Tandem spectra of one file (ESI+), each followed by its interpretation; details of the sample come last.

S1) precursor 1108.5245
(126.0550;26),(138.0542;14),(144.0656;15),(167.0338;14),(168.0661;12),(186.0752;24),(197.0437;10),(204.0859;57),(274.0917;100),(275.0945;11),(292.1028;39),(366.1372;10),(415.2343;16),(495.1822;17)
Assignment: Low-mass fragments fit 168.0661 C8H10NO3+, 144.0656 C6H10NO3+, 126.0550 C6H8NO2+. Retention 234 s.

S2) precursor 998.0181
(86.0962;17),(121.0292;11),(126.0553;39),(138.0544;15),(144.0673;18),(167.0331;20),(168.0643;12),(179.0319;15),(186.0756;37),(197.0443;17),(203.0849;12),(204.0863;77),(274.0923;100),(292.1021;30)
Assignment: Low-mass fragments fit 126.0553 C6H8NO2+, 86.0962 C5H12N+. Retention 235 s.

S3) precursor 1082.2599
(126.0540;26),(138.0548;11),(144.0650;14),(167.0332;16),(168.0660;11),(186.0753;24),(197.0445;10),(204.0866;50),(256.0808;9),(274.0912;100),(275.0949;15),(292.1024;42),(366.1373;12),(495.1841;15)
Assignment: Low-mass fragments fit 168.0660 C8H10NO3+, 144.0650 C6H10NO3+. Retention 236 s.

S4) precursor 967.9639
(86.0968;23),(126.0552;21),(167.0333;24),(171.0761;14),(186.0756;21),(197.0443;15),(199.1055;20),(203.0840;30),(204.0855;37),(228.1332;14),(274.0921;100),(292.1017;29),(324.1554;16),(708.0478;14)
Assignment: Low-mass fragments fit 171.0761 C7H11N2O3+, 126.0552 C6H8NO2+, 86.0968 C5H12N+. Retention 241 s.

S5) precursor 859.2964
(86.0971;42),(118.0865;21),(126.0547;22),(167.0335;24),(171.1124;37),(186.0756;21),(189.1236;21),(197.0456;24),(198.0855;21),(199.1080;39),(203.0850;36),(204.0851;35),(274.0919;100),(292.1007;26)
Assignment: Low-mass fragments fit 118.0865 C5H12NO2+, 86.0971 C5H12N+. Retention 242 s.

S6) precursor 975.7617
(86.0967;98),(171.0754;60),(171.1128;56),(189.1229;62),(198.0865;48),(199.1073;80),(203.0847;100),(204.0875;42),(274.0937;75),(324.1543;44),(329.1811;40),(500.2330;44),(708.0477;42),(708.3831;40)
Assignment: Low-mass fragments fit 86.0967 C5H12N+. Retention 245 s.

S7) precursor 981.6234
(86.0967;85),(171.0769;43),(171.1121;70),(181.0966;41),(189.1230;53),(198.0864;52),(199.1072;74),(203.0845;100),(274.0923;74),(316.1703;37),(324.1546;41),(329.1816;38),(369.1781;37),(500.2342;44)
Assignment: Low-mass fragments fit 86.0967 C5H12N+. Retention 246 s.

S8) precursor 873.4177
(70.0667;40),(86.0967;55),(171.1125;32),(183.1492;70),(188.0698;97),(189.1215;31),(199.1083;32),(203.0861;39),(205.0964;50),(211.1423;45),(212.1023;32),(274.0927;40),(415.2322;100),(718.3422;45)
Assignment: Low-mass fragments fit 86.0967 C5H12N+. Retention 247 s.

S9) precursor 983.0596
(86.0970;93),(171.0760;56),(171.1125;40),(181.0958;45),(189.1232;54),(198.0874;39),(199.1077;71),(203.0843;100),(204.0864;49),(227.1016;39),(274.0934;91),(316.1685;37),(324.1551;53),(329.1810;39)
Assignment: Low-mass fragments fit 171.0760 C7H11N2O3+, 86.0970 C5H12N+. Retention 247 s.

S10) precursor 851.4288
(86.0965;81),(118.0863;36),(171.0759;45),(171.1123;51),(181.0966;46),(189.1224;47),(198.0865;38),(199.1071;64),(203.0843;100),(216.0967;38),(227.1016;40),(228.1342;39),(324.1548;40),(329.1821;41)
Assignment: Low-mass fragments fit 171.0759 C7H11N2O3+, 118.0863 C5H12NO2+, 86.0965 C5H12N+. Retention 247 s.

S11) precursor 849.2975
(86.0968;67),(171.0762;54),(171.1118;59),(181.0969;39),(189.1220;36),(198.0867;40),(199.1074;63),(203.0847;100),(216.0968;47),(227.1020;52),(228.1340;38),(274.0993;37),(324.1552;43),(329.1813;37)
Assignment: Low-mass fragments fit 171.0762 C7H11N2O3+, 86.0968 C5H12N+. Retention 248 s.

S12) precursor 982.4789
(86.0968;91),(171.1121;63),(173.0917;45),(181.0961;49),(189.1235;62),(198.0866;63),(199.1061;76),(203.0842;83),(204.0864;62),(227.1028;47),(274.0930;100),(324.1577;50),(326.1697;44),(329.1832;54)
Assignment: Low-mass fragments fit 173.0917 C7H13N2O3+, 86.0968 C5H12N+. Retention 249 s.

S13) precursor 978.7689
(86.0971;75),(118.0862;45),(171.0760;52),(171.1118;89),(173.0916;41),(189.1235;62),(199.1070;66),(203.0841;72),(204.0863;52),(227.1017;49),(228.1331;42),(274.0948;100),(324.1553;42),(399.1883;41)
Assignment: Low-mass fragments fit 173.0916 C7H13N2O3+, 171.0760 C7H11N2O3+, 118.0862 C5H12NO2+, 86.0971 C5H12N+. Retention 249 s.

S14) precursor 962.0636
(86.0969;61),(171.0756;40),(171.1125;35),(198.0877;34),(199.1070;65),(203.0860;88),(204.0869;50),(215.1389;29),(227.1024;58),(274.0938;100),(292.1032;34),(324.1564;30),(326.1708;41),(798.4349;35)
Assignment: Low-mass fragments fit 86.0969 C5H12N+. Retention 250 s.

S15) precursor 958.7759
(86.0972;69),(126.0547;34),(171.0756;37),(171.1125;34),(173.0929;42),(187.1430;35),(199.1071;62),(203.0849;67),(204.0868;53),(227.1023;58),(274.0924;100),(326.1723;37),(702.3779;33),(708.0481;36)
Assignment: Low-mass fragments fit 86.0972 C5H12N+. Retention 250 s.

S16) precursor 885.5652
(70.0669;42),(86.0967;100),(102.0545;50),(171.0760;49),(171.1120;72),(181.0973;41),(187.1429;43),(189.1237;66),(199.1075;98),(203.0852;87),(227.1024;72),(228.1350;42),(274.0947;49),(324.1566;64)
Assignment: Low-mass fragments fit 171.0760 C7H11N2O3+, 102.0545 C4H8NO2+, 86.0967 C5H12N+. Retention 257 s.

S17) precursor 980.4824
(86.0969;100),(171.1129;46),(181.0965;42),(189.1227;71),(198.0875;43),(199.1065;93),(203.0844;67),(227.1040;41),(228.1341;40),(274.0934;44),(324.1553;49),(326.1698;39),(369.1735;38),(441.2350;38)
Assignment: Low-mass fragments fit 171.1129 C8H15N2O2+, 86.0969 C5H12N+. Retention 262 s.

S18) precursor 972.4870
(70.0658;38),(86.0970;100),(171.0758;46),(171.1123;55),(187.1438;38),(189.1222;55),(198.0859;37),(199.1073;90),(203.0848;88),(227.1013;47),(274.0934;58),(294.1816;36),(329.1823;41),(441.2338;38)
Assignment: Low-mass fragments fit 171.0758 C7H11N2O3+, 86.0970 C5H12N+, 70.0658 C4H8N+. Retention 262 s.

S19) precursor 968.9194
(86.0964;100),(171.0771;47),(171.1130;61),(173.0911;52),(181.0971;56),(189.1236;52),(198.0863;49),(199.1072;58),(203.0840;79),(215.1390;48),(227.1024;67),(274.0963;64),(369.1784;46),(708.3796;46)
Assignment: Low-mass fragments fit 171.1130 C8H15N2O2+, 86.0964 C5H12N+. Retention 263 s.

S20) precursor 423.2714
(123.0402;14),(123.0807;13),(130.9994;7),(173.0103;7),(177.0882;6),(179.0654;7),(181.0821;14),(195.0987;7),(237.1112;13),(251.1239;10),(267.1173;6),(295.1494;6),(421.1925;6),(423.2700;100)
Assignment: Best ion formula, uncertain: C22H40NaO6+. This ion alone may not settle the call. Retention 495 s.

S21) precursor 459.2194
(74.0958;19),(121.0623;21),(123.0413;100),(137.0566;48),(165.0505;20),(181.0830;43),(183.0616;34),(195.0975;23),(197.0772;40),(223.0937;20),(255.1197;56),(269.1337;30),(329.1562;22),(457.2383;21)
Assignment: Low-mass fragments fit 74.0958 C4H12N+. Retention 721 s.

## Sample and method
Organism or sample type: Homo sapiens
Acquired on: maXis
Preparation in this study: Stool swabs extracted in 1:9 water:ethanol overnight at -20 C; milk extracted with methanol (1:4), resuspended in 1:1 methanol:water. C18 UHPLC, Bruker maXis HD qToF, positive mode MS/MS.
Material: milk feed
Clinical group: preterm infant
Method: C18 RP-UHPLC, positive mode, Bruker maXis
Data set: CMI - IPH - The Association Between Milk Feedings in the Preterm Population
Repository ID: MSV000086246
